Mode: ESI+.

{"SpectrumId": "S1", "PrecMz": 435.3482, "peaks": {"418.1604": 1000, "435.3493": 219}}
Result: Best ion formula, uncertain: C27H47O4+. A better scan would help confirm this. Some main peaks are unassigned, so the spectrum may be mixed. It comes off at 270 s.

{"SpectrumId": "S2", "PrecMz": 408.3129, "peaks": {"149.0232": [1000, "C8H5O3+"], "167.0334": [142, "C8H7O4+"], "261.1493": 39, "279.1586": [107, "C16H23O4+"], "391.2849": [615, "C24H39O4+"]}}
Result: Ion C24H42NO4+, likely [M+NH4]+ of C24H38O4; structure open. Confidence 0.87. It comes off at 242 s.
Structure candidates for C24H38O4 [M+NH4]+, most likely first: Bis(2-ethylhexyl) terephthalate, CCCCC(CC)COC(=O)c1ccc(C(=O)OCC(CC)CCCC)cc1, p=0.30; bis(2-ethylhexyl) benzene-1,3-dicarboxylate, CCCCC(CC)COC(=O)c1cccc(C(=O)OCC(CC)CCCC)c1, p=0.09; dioctyl benzene-1,4-dicarboxylate, CCCCCCCCOC(=O)c1ccc(C(=O)OCCCCCCCC)cc1, p=0.06; bis(6-methylheptyl) benzene-1,3-dicarboxylate, CC(C)CCCCCOC(=O)c1cccc(C(=O)OCCCCCC(C)C)c1, p=0.04; dioctyl benzene-1,3-dicarboxylate, CCCCCCCCOC(=O)c1cccc(C(=O)OCCCCCCCC)c1, p=0.04; something else, p=0.47

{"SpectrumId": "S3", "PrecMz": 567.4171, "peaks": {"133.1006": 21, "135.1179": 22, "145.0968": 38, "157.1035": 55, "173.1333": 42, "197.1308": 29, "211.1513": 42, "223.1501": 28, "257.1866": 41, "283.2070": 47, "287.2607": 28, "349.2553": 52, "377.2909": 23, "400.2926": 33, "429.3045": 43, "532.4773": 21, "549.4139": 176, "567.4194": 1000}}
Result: Small ions: 173.1333 C13H17+, 145.0968 C6H13N2O2+, 135.1179 C10H15+, 133.1006 C10H13+. It comes off at 273 s.

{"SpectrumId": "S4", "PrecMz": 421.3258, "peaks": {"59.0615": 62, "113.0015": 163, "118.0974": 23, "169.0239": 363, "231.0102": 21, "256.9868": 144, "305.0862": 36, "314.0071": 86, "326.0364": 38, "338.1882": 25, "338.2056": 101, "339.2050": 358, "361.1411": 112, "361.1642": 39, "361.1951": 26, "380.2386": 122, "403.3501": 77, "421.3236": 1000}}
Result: Small ions: 169.0239 C6H5N2O4+, 118.0974 C4H12N3O+. It comes off at 193 s.

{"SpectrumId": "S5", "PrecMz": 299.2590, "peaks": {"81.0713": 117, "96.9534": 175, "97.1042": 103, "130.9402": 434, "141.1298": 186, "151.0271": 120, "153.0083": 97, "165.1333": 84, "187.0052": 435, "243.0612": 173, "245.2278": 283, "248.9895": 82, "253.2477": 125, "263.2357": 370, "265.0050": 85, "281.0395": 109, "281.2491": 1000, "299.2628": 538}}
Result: Losses from the precursor: H2O to 281.2491, 3 H2O to 245.2278. It comes off at 173 s.

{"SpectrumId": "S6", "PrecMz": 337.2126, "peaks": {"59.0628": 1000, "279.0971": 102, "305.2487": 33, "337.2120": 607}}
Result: Best ion formula, uncertain: C18H34KO3+. This ion alone may not settle the call. Some main peaks are unassigned, so the spectrum may be mixed. It comes off at 170 s.

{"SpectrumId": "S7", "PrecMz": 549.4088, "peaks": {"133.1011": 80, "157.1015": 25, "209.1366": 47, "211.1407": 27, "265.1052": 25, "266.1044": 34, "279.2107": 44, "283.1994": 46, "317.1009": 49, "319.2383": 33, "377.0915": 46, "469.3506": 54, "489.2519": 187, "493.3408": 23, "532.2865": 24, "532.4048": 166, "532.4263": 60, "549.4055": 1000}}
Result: Small ions: 157.1015 C12H13+, 133.1011 C10H13+. It comes off at 273 s.

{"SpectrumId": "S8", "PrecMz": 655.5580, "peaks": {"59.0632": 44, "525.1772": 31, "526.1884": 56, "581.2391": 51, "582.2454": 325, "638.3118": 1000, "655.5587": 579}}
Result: Best ion formula, uncertain: C38H75N2O6+. This ion alone may not settle the call. Some main peaks are unassigned, so the spectrum may be mixed. It comes off at 167 s.

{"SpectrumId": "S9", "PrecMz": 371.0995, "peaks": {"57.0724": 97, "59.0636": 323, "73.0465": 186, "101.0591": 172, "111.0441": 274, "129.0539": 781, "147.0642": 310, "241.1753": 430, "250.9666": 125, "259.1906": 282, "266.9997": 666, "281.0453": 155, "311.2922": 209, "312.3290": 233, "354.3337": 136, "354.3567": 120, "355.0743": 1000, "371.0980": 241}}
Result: Likely siloxane background ion. Confidence 0.95. It comes off at 234 s.

{"SpectrumId": "S10", "PrecMz": 818.5857, "peaks": {"184.0731": [106, "C5H15NO4P+"], "635.4702": 12, "759.4539": 16, "800.5838": [208, "C44H83NO9P+"], "818.5933": [1000, "precursor"]}}
Result: Best ion formula, uncertain: C44H85NO10P+. A better scan would help confirm this. Confidence 0.73. It comes off at 254 s.

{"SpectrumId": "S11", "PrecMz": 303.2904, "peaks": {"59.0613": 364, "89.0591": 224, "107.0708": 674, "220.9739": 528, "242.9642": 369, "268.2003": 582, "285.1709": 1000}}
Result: Small ions: 107.0708 C4H11O3+, 89.0591 C4H9O2+, 59.0613 C2H7N2+. Possible markers: 89.0591 (polyethylene glycol unit). It comes off at 165 s.

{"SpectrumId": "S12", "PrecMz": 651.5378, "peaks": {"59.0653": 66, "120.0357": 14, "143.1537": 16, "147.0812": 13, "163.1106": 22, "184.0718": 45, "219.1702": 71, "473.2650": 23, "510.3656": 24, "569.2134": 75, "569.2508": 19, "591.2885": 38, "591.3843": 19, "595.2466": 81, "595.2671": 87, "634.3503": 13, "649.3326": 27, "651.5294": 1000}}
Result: Small ions: 143.1537 C8H19N2+. It comes off at 121 s.

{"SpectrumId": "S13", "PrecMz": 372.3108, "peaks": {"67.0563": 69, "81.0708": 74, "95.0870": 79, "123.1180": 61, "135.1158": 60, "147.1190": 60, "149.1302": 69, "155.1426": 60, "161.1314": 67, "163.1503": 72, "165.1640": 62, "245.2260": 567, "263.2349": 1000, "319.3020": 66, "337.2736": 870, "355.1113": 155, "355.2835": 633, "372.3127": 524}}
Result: Losses from the precursor: NH3 to 355.2835, H2O + NH3 to 337.2736. Small ions: 165.1640 C12H21+, 81.0708 C6H9+. It comes off at 137 s.

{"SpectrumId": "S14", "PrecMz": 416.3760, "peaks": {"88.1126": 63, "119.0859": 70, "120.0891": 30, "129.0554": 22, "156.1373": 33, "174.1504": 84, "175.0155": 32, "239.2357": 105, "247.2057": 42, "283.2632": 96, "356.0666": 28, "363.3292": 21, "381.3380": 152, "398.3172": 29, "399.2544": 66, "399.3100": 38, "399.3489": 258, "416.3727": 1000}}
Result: Losses from the precursor: NH3 to 399.3489. Small ions: 129.0554 C6H9O3+, 119.0859 C9H11+, 88.1126 C5H14N+. It comes off at 214 s.

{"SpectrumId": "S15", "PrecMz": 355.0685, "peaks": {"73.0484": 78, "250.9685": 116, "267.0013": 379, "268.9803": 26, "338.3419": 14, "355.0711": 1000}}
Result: Likely siloxane background ion. Confidence 0.95. It comes off at 176 s.

{"SpectrumId": "S16", "PrecMz": 577.4806, "peaks": {"139.1144": 19, "185.1180": [19, "C10H17O3+"], "245.2240": 13, "279.2316": [30, "C18H31O2+"], "319.2705": 18, "357.3542": 15, "375.3642": [32, "C26H47O+"], "391.3604": 63, "405.3724": [20, "C27H49O2+"], "435.3434": 41, "524.3882": 14, "532.2895": 10, "541.4580": 38, "546.3456": 11, "547.3387": 21, "557.6870": 12, "559.4736": [303, "C36H63O4+"], "577.4819": [1000, "precursor"]}}
Result: Best ion formula, uncertain: C36H65O5+. The call may need more than this one scan. Confidence 0.53. It comes off at 138 s.

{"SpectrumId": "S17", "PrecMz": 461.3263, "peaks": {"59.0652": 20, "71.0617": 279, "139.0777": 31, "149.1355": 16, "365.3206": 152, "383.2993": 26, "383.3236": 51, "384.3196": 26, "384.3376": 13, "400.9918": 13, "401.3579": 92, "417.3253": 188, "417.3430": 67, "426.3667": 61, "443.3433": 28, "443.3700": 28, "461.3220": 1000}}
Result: Best ion formula, uncertain: C26H46NaO5+. This ion alone may not settle the call. It comes off at 240 s.

{"SpectrumId": "S18", "PrecMz": 796.5464, "peaks": {"184.0733": [43, "C5H15NO4P+"], "613.4789": 120, "737.4738": [149, "C41H70O9P+"], "778.5417": [165, "C44H77NO8P+"], "796.5480": [1000, "precursor"]}}
Result: Best ion formula, uncertain: C44H79NO9P+. Confidence 0.58. It comes off at 259 s.

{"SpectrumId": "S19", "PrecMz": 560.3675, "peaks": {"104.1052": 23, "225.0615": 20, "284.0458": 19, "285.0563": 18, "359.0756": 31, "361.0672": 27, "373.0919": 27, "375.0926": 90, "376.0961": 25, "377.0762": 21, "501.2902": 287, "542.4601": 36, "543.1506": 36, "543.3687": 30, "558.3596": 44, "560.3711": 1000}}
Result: Ion formula C27H56NNaO7P+; adduct and structure open. This ion alone may not settle the call. It comes off at 172 s.

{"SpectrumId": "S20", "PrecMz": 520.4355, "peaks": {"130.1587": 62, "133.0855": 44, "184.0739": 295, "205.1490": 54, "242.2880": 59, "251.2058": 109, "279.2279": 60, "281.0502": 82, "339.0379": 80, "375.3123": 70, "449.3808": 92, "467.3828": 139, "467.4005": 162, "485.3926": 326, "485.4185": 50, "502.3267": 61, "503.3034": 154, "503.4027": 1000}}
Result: Small ions: 130.1587 C8H20N+. Formula candidates: C29H62NO4S+, score 0.22. It comes off at 181 s.

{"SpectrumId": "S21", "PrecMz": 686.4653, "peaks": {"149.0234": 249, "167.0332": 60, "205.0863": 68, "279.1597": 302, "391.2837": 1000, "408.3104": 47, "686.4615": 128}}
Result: Formula candidates: C40H64NO8+, score 0.13. It comes off at 249 s.

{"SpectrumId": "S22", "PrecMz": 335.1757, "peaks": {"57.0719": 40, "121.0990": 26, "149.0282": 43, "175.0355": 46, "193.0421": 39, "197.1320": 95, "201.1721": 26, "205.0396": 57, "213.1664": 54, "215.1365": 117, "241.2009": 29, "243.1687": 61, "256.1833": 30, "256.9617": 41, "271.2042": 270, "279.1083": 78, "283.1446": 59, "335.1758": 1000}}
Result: Not annotated. It comes off at 275 s.

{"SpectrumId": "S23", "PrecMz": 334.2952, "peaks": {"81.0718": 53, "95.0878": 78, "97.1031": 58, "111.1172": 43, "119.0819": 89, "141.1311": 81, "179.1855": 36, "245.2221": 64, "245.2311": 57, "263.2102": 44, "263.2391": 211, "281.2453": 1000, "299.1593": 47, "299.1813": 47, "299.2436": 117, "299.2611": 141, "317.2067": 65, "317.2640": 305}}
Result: Best ion formula, uncertain: C18H40NO4+. This ion alone may not settle the call. It comes off at 173 s.

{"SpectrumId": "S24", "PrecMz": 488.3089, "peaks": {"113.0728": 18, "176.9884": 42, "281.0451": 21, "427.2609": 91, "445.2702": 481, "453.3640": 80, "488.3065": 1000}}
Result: Formula candidates: C23H48NNaO6P+, score 0.29. It comes off at 174 s.

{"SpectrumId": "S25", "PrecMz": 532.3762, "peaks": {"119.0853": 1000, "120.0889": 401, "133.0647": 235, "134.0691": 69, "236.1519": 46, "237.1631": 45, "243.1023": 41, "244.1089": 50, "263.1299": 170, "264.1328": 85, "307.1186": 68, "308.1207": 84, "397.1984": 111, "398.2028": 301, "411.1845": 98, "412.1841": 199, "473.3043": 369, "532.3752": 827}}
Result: Losses from the precursor: C3H9N to 473.3043. Small ions: 119.0853 C9H11+. It comes off at 169 s.

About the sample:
Run type: pooled QC
Method: reversed-phase LC-MS QTOF positive mode
Title: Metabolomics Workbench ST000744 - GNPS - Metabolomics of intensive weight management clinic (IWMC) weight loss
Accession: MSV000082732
